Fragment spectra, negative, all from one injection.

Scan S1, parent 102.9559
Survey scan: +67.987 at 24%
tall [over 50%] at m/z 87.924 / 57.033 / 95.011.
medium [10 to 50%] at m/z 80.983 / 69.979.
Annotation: Likely inorganic or metal-containing ion. Confidence 0.65. Eluted at 1.2 min. Energy setting: 30.

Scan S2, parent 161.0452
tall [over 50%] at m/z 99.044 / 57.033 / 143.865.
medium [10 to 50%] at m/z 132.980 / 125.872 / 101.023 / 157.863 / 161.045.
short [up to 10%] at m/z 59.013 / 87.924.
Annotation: Ion formula probably C6H9O5-. This ion alone may not settle the call. The spectrum may be mixed. Eluted at 1.5 min. Energy setting: 30.

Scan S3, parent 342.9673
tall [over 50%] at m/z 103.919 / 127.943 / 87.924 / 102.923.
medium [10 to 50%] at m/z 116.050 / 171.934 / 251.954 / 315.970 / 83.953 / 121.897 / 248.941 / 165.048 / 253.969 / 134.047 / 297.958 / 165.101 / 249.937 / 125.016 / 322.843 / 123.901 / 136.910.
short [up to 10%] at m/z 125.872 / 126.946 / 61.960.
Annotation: Likely inorganic or metal-containing ion. Confidence 0.65. The spectrum may be mixed. Eluted at 2.0 min. Energy setting: 30.

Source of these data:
Organism or sample type: Homo sapiens
Acquired on: Thermo Q Exactive Orbitrap
Material: cultured cells
Strain: T24 bladder cancer cell line
Method: negative mode, reversed phase
Time: 24 h
This injection: treatment: Hypoxia plus glucose restriction; chromatography: Reversed phase; Acquity UPLC HSS T3 (150 x 2.1mm,1.8um)
Title: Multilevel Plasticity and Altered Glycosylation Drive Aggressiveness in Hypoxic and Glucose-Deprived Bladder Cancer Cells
